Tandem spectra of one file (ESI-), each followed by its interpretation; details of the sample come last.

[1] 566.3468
strong (>30%): 281.2487 [C18H33O2-] 506.3255 [C25H49NO7P- (C2H4O2 lost)] 566.3473 [C27H53NO9P- (precursor)]
What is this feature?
Ion C27H53NO9P-, likely [M+HCOO]- of C26H52NO7P; structure open. Likely class: Glycerophospholipids. Estimated probability 0.99.

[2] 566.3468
strong (>30%): 281.2490 [C18H33O2-] 506.3257 [C25H49NO7P- (C2H4O2 lost)] 566.3475 [C27H53NO9P- (precursor)]
Annotation?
Ion C27H53NO9P-, likely [M+HCOO]- of C26H52NO7P; structure open. Likely class: Glycerophospholipids. Estimated probability 0.99.

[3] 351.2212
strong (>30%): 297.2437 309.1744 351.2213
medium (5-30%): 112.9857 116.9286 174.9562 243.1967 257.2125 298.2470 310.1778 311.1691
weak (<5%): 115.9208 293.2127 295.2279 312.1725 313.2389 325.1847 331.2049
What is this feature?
Ion formula C17H35O5S-; adduct and structure open. A better scan would help confirm this.

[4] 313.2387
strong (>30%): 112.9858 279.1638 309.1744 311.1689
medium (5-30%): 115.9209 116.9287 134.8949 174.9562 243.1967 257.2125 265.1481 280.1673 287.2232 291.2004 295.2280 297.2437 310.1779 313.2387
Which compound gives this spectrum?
Ion formula probably C18H33O4-. Much of the strong signal is not assigned to this ion.

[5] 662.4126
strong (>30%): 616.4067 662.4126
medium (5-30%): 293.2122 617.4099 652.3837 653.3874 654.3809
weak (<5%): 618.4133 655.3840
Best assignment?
Ion formula C33H60NO12-; adduct and structure open. A better scan would help confirm this.

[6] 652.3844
strong (>30%): 616.4072 [C32H58NO10- (HCl lost)] 652.3846 [C32H59ClNO10- (precursor)]
medium (5-30%): 617.4105 618.4132
Annotation?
A weak lead: HexCer 26:2;O4, C32H59NO10, [M+Cl]-. Another ion of the same compound would help confirm this. Estimated probability 0.63.

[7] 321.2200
strong (>30%): 78.9590 [O3P-] 321.2198 [C16H34O4P- (precursor)]
weak (<5%): 209.0948
Annotation?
Ion C16H34O4P-, likely [M-H]- of C16H35O4P; structure open. Likely class: Organic phosphoric acids and derivatives. Estimated probability 0.98.
Chance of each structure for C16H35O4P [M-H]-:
  Bis(2-ethylhexyl) phosphate, CCCCC(CC)COP(=O)(O)OCC(CC)CCCC, p=0.30
  dioctyl hydrogen phosphate, CCCCCCCCOP(=O)(O)OCCCCCCCC, p=0.09
  bis(6-methylheptyl) hydrogen phosphate, CC(C)CCCCCOP(=O)(O)OCCCCCC(C)C, p=0.06
  none of these, p=0.55

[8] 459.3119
strong (>30%): 459.3120 [C28H43O5- (precursor)]
medium (5-30%): 299.2593 [C18H35O3-]
weak (<5%): 300.2625
Best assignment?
Ion formula C28H43O5-; adduct and structure open. A better scan would help confirm this. Estimated probability 0.96.

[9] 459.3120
strong (>30%): 459.3095 [C28H43O5- (precursor)]
medium (5-30%): 97.0296 [C5H5O2-] 237.1136 [C13H17O4-]
What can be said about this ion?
Ion formula C28H43O5-; adduct and structure open. Estimated probability 0.98.

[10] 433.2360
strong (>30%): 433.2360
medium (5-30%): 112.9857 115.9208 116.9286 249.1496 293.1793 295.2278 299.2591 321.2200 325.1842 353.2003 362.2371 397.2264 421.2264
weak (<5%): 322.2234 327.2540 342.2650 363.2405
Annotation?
Ion formula C21H38O7P-; adduct and structure open. A better scan would help confirm this.

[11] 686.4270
strong (>30%): 355.2354 [C17H31N4O4-] 650.4506 [C34H60N5O7- (HCl lost)] 686.4220 [C34H61ClN5O7- (precursor)]
medium (5-30%): 129.0672 [C5H9N2O2-] 129.1035 [C6H13N2O-] 193.1348 [C11H17N2O-] 207.1505 [C12H19N2O-] 210.1614 [C11H20N3O-] 224.1772 [C12H22N3O-] 228.1717 [C11H22N3O2-] 242.1877 [C12H24N3O2-] 281.1981 299.2089 [C14H27N4O3-] 337.2249 [C17H29N4O3-] 341.2192 [C16H29N4O4-] 424.2571 [C20H34N5O5-] 511.3867 [C27H51N4O5-] 525.4025 [C28H53N4O5-]
Which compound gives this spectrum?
Ion C34H61ClN5O7-, likely [M+Cl]- of C34H61N5O7; structure open. Likely class: Peptidomimetics. Estimated probability 0.81.

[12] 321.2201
strong (>30%): 78.9591 [O3P-] 321.2202 [C16H34O4P- (precursor)]
medium (5-30%): 209.0951 [C8H18O4P-]
Annotation?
Ion C16H34O4P-, likely [M-H]- of C16H35O4P; structure open. Likely class: Organic phosphoric acids and derivatives. Estimated probability 0.98.
Chance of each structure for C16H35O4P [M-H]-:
  Bis(2-ethylhexyl) phosphate, CCCCC(CC)COP(=O)(O)OCC(CC)CCCC, p=0.30
  dioctyl hydrogen phosphate, CCCCCCCCOP(=O)(O)OCCCCCCCC, p=0.09
  bis(6-methylheptyl) hydrogen phosphate, CC(C)CCCCCOP(=O)(O)OCCCCCC(C)C, p=0.06
  none of these, p=0.55

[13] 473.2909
strong (>30%): 341.2486 [C23H33O2-] 473.2904 [C28H41O6- (precursor)]
medium (5-30%): 355.2647 [C24H35O2-]
What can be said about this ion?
Ion C28H41O6-, likely [M-H]- of C28H42O6; structure open. Estimated probability 0.88.

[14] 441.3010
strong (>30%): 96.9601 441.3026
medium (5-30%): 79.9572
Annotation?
Ion formula probably C28H41O4-. Another ion of the same compound would help confirm this.

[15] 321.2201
strong (>30%): 78.9590 [O3P-] 321.2202 [C16H34O4P- (precursor)]
medium (5-30%): 209.0950 [C8H18O4P-]
Which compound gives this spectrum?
Ion C16H34O4P-, likely [M-H]- of C16H35O4P; structure open. Likely class: Organic phosphoric acids and derivatives. Estimated probability 0.98.
Chance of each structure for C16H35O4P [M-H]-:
  Bis(2-ethylhexyl) phosphate, CCCCC(CC)COP(=O)(O)OCC(CC)CCCC, p=0.30
  dioctyl hydrogen phosphate, CCCCCCCCOP(=O)(O)OCCCCCCCC, p=0.09
  bis(6-methylheptyl) hydrogen phosphate, CC(C)CCCCCOP(=O)(O)OCCCCCC(C)C, p=0.06
  none of these, p=0.55

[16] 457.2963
strong (>30%): 249.1497 [C15H21O3-]
medium (5-30%): 250.1529 441.3011 457.2964 [C28H41O5- (precursor)]
weak (<5%): 250.1452 442.3048 445.2968
Identity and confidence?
Ion C28H41O5-, likely [M-H]- of C28H42O5; structure open. A better scan would help confirm this. Estimated probability 0.87.

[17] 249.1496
strong (>30%): 205.1600 [C14H21O- (CO2 lost)] 249.1498 [C15H21O3- (precursor)]
weak (<5%): 189.1288 [C13H17O- (C2H4O2 lost)]
Identity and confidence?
Ion C15H21O3-, likely [M-H]- of C15H22O3; structure open. Estimated probability 0.99.

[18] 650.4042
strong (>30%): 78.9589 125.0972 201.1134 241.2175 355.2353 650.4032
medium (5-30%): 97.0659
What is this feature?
Small ions: 125.0972 C8H13O-, 97.0659 C6H9O-. Formula: undetermined. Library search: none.

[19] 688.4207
strong (>30%): 125.0972 [C8H13O-] 201.1134 [C10H17O4-] 279.2331 [C18H31O2-] 688.4200 [C35H63NO10P- (precursor)]
medium (5-30%): 78.9589 [O3P-] 97.0659 [C6H9O-] 122.9853 [C2H4O4P-] 123.0816 [C8H11O-] 444.3486 [C28H46NO3-] 504.3097 [C25H47NO7P-] 629.3480 [C32H54O10P- (C3H9N lost)]
Identity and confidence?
Ion formula probably C35H63NO10P-.

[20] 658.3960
strong (>30%): 622.4192 [C32H56N5O7- (HCl lost)] 658.3961 [C32H57ClN5O7- (precursor)]
medium (5-30%): 88.0405 [C3H6NO2-] 193.1348 [C11H17N2O-] 228.1718 [C11H22N3O2-] 285.1926 [C13H25N4O3-] 327.2037 [C15H27N4O4-] 341.2195 [C16H29N4O4-] 410.2411 [C19H32N5O5-] 497.3712 [C26H49N4O5-]
weak (<5%): 172.1096 [C7H14N3O2-] 309.1935 323.2091 [C16H27N4O3-] 348.2657 [C20H34N3O2-]
Annotation?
Ion C32H57ClN5O7-, likely [M+Cl]- of C32H57N5O7; structure open. Likely class: Peptidomimetics. Estimated probability 0.86.
Chance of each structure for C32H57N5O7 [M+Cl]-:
  emericellamide F, CCCCCCCCC(C)C1CC(=O)NCC(=O)NC(C(C)C)C(=O)NC(CC(C)C)C(=O)NC(C)C(=O)NC(C)C(=O)O1, p=0.09
  emericellamide E, CCCCCCCCCC1OC(=O)C(C)NC(=O)C(C)NC(=O)C(CC(C)C)NC(=O)C(C(C)C)NC(=O)CNC(=O)C1C, p=0.08
  none of these, p=0.83

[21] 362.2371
strong (>30%): 112.9856 115.9207 116.9285 257.2122 [C15H29O3-] 293.1793 [C14H29O4S- (C4H7N lost)] 295.2277 [C18H31O3- (H5NOS lost)] 301.2383 [C17H33O4- (CH3NS lost)] 325.1843 362.2371 [C18H36NO4S- (precursor)]
medium (5-30%): 89.0243 [C3H5O3-] 134.8946 249.1496 258.2155 293.2122 [C18H29O3- (H7NOS lost)] 296.2312 302.2417 326.1877 347.2228
Which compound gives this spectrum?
[M-H]- of C18H37NO4S; probably Tau-C16:0, CCCCCCCCCCCCCCCC(=O)NCCS(=O)(=O)O or a near isomer. Likely class: Fatty Acyls. A better scan would help confirm this. Estimated probability 0.75.
Chance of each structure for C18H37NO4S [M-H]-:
  Tau-C16:0, CCCCCCCCCCCCCCCC(=O)NCCS(=O)(=O)O, p=0.75
  none of these, p=0.25

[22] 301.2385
strong (>30%): 301.2391 [C17H33O4- (precursor)]
medium (5-30%): 72.9930 [C2HO3-]
weak (<5%): 75.0087 [C2H3O3-]
What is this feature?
Ion C17H33O4-, likely [M-H]- of C17H34O4; structure open. Likely class: Fatty Acyls. Estimated probability 0.98.
Chance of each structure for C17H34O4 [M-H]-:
  CCCCCCCCCCCCCCC(O)C(O)C(=O)O (in silico), p=0.09
  2-(1-methoxytetradecan-2-yloxy)acetic acid, CCCCCCCCCCCCC(COC)OCC(=O)O, p=0.04
  none of these, p=0.87

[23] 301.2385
strong (>30%): 301.2390 [C17H33O4- (precursor)]
medium (5-30%): 72.9929 [C2HO3-]
weak (<5%): 75.0086 [C2H3O3-]
Which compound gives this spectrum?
Ion C17H33O4-, likely [M-H]- of C17H34O4; structure open. Likely class: Fatty Acyls. Estimated probability 0.98.
Chance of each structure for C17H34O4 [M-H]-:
  CCCCCCCCCCCCCCC(O)C(O)C(=O)O (in silico), p=0.09
  2-(1-methoxytetradecan-2-yloxy)acetic acid, CCCCCCCCCCCCC(COC)OCC(=O)O, p=0.04
  none of these, p=0.87

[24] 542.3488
strong (>30%): 71.0136 [C3H3O2-] 114.0197 [C4H4NO3-]
Which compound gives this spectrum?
Ion C32H48NO6-, likely [M-H]- of C32H49NO6; structure open. A better scan would help confirm this. Estimated probability 0.86.
Chance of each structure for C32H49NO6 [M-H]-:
  C=C(C)C1CCC2(C(=O)O)CCC3(C)C(CCC4C5(C)CCC(O)C(C)(C(=O)NCC(=O)O)C5CCC43C)C12, p=0.15
  C=C(C)C1CCC2(C(=O)NCC(=O)O)CCC3(C)C(CCC4C5(C)CCC(O)C(C)(C(=O)O)C5CCC43C)C12, p=0.03
  none of these, p=0.82

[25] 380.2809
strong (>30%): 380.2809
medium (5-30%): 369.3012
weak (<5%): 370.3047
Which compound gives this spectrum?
Ion formula C22H38NO4-; adduct and structure open. A better scan would help confirm this.
